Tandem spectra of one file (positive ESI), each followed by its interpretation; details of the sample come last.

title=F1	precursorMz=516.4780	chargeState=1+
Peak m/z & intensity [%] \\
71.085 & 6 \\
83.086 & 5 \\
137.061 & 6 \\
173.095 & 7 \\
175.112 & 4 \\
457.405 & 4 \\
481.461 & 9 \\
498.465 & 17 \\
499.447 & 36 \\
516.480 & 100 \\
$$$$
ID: Mass differences fit H2O to 498.465. Low-mass fragments fit 83.086 C6H11+, 71.085 C5H11+. Retention time: 286 s.

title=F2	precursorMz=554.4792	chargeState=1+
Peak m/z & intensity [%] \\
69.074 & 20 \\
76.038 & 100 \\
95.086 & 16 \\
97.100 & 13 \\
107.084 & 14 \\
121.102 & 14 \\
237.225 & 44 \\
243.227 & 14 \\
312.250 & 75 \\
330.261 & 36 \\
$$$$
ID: No annotation. Retention time: 315 s.

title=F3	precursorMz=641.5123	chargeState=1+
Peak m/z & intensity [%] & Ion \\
60.046 & 24 &  \\
106.049 & 40 &  \\
145.059 & 15 &  \\
237.221 & 69 & C16H29O+ \\
238.239 & 15 &  \\
294.243 & 100 & C18H32NO2+ \\
312.252 & 33 & C18H34NO3+ \\
381.268 & 34 &  \\
399.285 & 37 & C21H39N2O5+ \\
623.484 & 18 &  \\
$$$$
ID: C36H69N2O7+; most likely C36H68N2O7 as [M+H]+. No structure assigned. A better scan would help confirm this. Retention time: 285 s.
Candidates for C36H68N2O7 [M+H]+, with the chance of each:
- CC(C)CCCCCCCCCCCC(=O)OC(CCCCCCCCCCC(C)C)CC(=O)NCC(=O)NC(CO)C(=O)O 8%
- Topostin D (D640), CCCCCCCCCCCCCC(CC(=O)NCC(=O)NC(CO)C(=O)O)OC(=O)CCCCCCCCCCCC(C)C 7%
- NAGlySer 15:0/16:0, CCCCCCCCCCCCCCC(=O)OC(CCCCCCCC)CCCCCCC(=O)NCC(=O)NC(CO)C(=O)O 4%
- not listed 81%

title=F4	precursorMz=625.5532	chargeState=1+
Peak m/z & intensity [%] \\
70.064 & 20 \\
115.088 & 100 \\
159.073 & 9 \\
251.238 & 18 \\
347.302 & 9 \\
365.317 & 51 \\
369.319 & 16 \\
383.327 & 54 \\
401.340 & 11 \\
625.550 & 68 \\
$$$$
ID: The ion is C37H73N2O5+. A better scan would help confirm this. Retention time: 304 s.

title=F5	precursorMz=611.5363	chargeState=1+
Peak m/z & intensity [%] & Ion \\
106.048 & 12 &  \\
115.086 & 100 & C5H11N2O+ \\
147.118 & 17 &  \\
177.169 & 11 &  \\
343.302 & 13 &  \\
351.303 & 39 &  \\
352.280 & 12 &  \\
365.317 & 15 & C22H41N2O2+ \\
369.310 & 24 & C21H41N2O3+ \\
611.537 & 52 & C36H71N2O5+ precursor \\
$$$$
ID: [M+H]+ of C36H70N2O5; a weak lead is CCCCCCCCCCCCCC(=O)OC(CCCCCCCC)CCCCCCCC(=O)NC(CCCN)C(=O)O or something close to it. Likely class: Carboxylic acids and derivatives. Retention time: 291 s.
Candidates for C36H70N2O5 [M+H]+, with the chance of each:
- CCCCCCCCCCCCCC(=O)OC(CCCCCCCC)CCCCCCCC(=O)NC(CCCN)C(=O)O 22%
- NAOrn 15:0/16:0, CCCCCCCCCCCCCCC(=O)OC(CCCCCCCC)CCCCCCC(=O)NC(CCCN)C(=O)O 17%
- 5-amino-2-(9-decanoyloxyhenicosanoylamino)pentanoic acid, CCCCCCCCCCCCC(CCCCCCCC(=O)NC(CCCN)C(=O)O)OC(=O)CCCCCCCCC 7%
- 5-amino-2-(9-undecanoyloxyicosanoylamino)pentanoic acid, CCCCCCCCCCCC(CCCCCCCC(=O)NC(CCCN)C(=O)O)OC(=O)CCCCCCCCCC 5%
- 5-amino-2-(7-icosanoyloxyundecanoylamino)pentanoic acid, CCCCCCCCCCCCCCCCCCCC(=O)OC(CCCC)CCCCCC(=O)NC(CCCN)C(=O)O 4%
- not listed 45%

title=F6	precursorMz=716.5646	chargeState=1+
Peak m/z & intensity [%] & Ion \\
184.073 & 22 & C9H12O4+• \\
252.267 & 10 & C17H34N+ \\
264.267 & 77 & C18H34N+ \\
272.258 & 13 & C16H34NO2+ \\
314.267 & 5 & C18H36NO3+ \\
506.499 & 19 &  \\
518.495 & 100 &  \\
520.502 & 13 &  \\
536.503 & 53 & C34H66NO3+ loss of C6H12O6 \\
698.555 & 23 & C40H76NO8+ loss of H2O \\
$$$$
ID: A weak lead: HexCer 34:1;O3, C40H77NO9, [M+H]+. Retention time: 297 s.

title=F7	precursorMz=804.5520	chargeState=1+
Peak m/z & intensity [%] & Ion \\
86.098 & 4 &  \\
146.979 & 5 &  \\
248.983 & 4 &  \\
524.295 & 4 &  \\
599.505 & 4 &  \\
621.480 & 12 &  \\
745.476 & 47 & C41H71NaO8P+ loss of C3H9N \\
745.609 & 4 &  \\
746.475 & 3 & C40H70NNaO8P+ loss of C4H10 \\
804.553 & 100 & C44H80NNaO8P+ precursor \\
$$$$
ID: Likely the lipid PC 36:4 (C44H80NO8P, [M+Na]+). Retention time: 286 s.

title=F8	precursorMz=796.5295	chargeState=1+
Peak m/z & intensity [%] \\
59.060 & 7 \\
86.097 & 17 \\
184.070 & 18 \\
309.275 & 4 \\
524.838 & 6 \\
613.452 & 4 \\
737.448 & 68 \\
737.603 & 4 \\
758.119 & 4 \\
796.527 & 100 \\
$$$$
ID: Low-mass fragments fit 86.097 C5H12N+, 59.060 C2H7N2+. Commonly read as 86.097 (leucine or isoleucine immonium), though other structures fit. Retention time: 311 s.

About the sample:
Species: Mus musculus
Method: Q-TOF positive mode, MS/MS, CSH column
Dataset: Metabolomics Workbench ST000321 - GNPS - Effects of LGG on current drinkers gut metabolism
Tags: Metabolomics Workbench, ST000321, Metabolomics
Repository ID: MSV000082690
